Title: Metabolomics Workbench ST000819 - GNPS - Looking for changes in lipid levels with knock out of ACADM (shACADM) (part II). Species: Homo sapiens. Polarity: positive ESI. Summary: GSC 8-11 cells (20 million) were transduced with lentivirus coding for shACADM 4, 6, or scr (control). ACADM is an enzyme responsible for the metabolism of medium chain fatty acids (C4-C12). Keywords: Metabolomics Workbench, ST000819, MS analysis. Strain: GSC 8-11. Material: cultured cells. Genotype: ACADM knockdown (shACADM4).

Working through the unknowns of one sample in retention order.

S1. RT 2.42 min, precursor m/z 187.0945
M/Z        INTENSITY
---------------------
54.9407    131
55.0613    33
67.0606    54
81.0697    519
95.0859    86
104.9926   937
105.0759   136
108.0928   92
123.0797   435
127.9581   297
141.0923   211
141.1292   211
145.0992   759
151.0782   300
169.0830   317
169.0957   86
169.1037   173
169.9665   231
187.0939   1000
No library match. Formula: undetermined. Neutral losses: CH2O2 + H2O to 123.0797. Small ions: 81.0697 C6H9+.

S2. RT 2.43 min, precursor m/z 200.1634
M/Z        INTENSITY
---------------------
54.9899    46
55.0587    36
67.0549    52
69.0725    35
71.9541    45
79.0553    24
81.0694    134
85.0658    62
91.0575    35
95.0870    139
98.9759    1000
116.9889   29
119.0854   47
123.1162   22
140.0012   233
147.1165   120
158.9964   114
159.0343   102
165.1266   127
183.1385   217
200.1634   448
Best ion formula, uncertain: C11H22NO2+. This spectrum alone may not be enough to confirm it. Much of the strong signal is not assigned to this ion.

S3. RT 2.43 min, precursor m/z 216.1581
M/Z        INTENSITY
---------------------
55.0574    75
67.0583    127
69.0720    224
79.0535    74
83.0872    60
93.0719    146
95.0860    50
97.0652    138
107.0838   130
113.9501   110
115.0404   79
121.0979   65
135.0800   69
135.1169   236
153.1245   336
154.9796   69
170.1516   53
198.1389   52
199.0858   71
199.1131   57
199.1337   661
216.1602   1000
Composition C11H22NO3+; not identified further. A better scan would help confirm this.

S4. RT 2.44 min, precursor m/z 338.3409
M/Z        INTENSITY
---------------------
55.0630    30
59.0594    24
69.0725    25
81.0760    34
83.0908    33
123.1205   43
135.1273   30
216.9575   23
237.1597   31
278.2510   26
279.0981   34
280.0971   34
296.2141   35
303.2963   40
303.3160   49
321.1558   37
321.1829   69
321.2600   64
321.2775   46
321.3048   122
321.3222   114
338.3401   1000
Best ion formula, uncertain: C22H44NO+. A better scan would help confirm this.

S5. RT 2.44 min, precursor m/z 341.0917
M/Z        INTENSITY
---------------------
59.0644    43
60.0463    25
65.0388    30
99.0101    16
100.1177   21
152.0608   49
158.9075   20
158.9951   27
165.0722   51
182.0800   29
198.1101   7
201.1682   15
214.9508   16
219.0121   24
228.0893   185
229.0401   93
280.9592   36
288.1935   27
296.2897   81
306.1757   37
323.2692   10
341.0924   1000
Best ion formula, uncertain: C19H18O4P+. A better scan would help confirm this.

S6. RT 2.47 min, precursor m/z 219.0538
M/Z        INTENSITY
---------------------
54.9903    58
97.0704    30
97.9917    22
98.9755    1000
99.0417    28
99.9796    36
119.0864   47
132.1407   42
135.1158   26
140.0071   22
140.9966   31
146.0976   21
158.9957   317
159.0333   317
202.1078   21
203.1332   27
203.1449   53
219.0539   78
Reads as metal adduct ion. (p = 0.60)

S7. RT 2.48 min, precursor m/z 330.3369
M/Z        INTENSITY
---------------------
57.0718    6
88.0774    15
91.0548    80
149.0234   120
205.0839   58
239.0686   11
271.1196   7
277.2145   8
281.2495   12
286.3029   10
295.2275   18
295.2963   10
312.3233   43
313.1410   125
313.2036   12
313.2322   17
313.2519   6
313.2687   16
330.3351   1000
Best ion formula, uncertain: C20H44NO2+.

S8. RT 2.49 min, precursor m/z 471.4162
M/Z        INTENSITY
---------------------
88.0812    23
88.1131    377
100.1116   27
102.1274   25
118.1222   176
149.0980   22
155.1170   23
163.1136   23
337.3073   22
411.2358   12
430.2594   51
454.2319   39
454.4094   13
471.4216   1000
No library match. Formula: undetermined. Small ions: 118.1222 C6H16NO+, 102.1274 C6H16N+, 100.1116 C6H14N+.

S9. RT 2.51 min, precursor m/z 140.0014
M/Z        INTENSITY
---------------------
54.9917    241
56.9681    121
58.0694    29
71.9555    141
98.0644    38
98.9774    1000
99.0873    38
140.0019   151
Reads as inorganic or metal-containing ion. (p = 0.80)

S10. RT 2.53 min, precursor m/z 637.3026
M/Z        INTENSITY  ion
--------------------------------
337.0221   32         C11H15O8P2+
393.0836   39         C15H23O8P2+
469.1154   25         C21H27O8P2+
525.1763   129        C25H35O8P2+
581.2393   467        C29H43O8P2+ loss of C4H8
637.3020   1000       C33H51O8P2+ (precursor)
Best ion formula, uncertain: C33H51O8P2+. This ion alone may not settle the call. (p = 0.76)

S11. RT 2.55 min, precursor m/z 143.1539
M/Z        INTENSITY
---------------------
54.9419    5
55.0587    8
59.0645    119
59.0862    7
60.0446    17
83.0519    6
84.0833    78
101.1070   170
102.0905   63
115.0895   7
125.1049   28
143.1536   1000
Likely formula C8H18N2 ([M+H]+, ion C8H19N2+).

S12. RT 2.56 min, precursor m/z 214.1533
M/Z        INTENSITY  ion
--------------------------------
84.0784    81
85.0392    182        C3H5N2O+
112.9685   54
113.0357   380
123.0765   56
127.0850   178
131.0807   87         C5H11N2O2+ loss of C5H9N
133.1118   87
137.0803   59
151.0786   109
154.9807   63
155.0807   405        C7H11N2O2+ loss of C3H9N
161.1331   96
172.0648   66
172.9878   396
179.1039   68
196.1343   106
197.0807   142
197.1286   1000       C10H17N2O2+ loss of NH3
197.1537   147
198.1198   53
214.1541   831        C10H20N3O2+ (precursor)
Best ion formula, uncertain: C10H20N3O2+. A better scan would help confirm this. (p = 0.84)

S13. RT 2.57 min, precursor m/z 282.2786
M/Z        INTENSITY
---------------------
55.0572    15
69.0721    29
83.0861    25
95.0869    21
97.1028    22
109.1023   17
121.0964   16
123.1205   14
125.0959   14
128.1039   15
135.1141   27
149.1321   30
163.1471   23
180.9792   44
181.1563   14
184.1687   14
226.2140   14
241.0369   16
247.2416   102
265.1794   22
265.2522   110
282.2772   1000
A weak lead: FA 18:1 amide, C18H35NO, [M+H]+.

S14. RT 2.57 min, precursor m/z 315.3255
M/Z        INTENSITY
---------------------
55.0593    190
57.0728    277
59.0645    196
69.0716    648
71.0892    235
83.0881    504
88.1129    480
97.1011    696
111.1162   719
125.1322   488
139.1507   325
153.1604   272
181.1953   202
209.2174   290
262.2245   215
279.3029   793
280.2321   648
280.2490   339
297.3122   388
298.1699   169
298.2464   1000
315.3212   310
Likely formula C20H42O2 ([M+H]+, ion C20H43O2+).

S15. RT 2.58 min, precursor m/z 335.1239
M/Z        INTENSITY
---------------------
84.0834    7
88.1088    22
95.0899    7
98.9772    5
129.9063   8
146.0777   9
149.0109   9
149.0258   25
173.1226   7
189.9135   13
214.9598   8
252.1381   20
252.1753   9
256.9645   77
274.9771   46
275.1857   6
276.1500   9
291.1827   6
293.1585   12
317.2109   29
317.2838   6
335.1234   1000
Composition C19H20NaO4+; not identified further. This ion alone may not settle the call.

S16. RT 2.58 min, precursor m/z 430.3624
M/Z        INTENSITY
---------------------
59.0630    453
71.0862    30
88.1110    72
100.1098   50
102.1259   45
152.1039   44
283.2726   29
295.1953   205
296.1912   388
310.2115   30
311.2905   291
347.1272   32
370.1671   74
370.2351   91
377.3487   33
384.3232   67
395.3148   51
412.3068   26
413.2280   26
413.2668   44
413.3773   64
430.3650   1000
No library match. Formula: undetermined. Neutral losses: C2H6O to 384.3232. Small ions: 88.1110 C5H14N+, 71.0862 C5H11+.

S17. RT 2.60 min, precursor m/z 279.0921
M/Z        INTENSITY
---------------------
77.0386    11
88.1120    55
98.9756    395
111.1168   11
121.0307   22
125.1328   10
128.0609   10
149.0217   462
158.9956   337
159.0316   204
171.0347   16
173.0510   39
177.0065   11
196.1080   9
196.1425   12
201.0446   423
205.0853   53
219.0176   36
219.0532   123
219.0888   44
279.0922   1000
Composition C18H16OP+; not identified further.

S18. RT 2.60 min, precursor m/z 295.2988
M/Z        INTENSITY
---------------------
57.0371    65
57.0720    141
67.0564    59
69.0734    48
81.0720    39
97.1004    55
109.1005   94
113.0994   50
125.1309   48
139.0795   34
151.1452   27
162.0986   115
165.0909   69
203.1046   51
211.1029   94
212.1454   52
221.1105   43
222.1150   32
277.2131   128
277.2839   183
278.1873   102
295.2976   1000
Best ion formula, uncertain: C20H39O+.

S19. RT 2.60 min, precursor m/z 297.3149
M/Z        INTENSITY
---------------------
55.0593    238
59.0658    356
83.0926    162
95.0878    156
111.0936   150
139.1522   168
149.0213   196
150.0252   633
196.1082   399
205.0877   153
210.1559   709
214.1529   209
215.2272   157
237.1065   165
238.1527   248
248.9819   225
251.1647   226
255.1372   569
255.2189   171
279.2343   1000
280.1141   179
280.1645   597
Best ion formula, uncertain: C20H41O+. This ion alone may not settle the call.

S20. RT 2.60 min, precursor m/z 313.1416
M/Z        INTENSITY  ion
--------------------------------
55.0589    29
57.0746    33
59.0629    78
67.0575    49
88.1096    43
91.0545    676        C7H7+
109.1003   46         C8H13+
111.1198   28
149.0231   1000       C8H5O3+
149.0465   43
152.0380   41
170.1165   29
205.0858   482        C12H13O3+
239.0669   44
257.2410   28
271.9388   54
277.2865   47
278.2217   44
295.2971   323
296.1680   73
296.2298   67
313.1415   527        C19H21O4+ (precursor)
Best ion formula, uncertain: C19H21O4+. This spectrum alone may not be enough to confirm it. (p = 0.55).
Possible structures for C19H20O4 [M+H]+ (probability): 40% Benzyl butyl phthalate, CCCCOC(=O)c1ccccc1C(=O)OCc1ccccc1; 60% other

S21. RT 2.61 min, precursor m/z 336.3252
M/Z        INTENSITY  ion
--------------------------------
55.0561    43
57.0730    26
67.0589    24
81.0712    35
83.0864    21
95.0873    42
97.1003    31         C7H13+
109.1023   32
123.1151   24
135.1152   25
167.1396   19
177.1611   27
189.1622   23
207.2067   40
221.2224   22
235.2437   20
253.1550   19
280.2654   24
301.2900   126        C22H37+ loss of H2O + NH3
319.0705   26
319.2983   348        C22H39O+ loss of NH3
336.3239   1000       C22H42NO+ (precursor)
Best ion formula, uncertain: C22H42NO+. A better scan would help confirm this. (p = 0.80)

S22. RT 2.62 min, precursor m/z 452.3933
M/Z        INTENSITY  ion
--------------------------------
89.0608    57
133.0857   80
177.1113   43
239.1473   137        C10H23O6+
285.2776   22
417.3381   27
435.3655   1000       C24H51O6+ loss of NH3
452.3937   776        C24H54NO6+ (precursor)
Tentatively CCCCCCCCCCCCCCOCCOCCOCCOCCOCCO or a related isomer (C24H50O6, [M+NH4]+). (p = 0.64).
Possible structures for C24H50O6 [M+NH4]+ (probability): 64% CCCCCCCCCCCCCCOCCOCCOCCOCCOCCO; 36% other
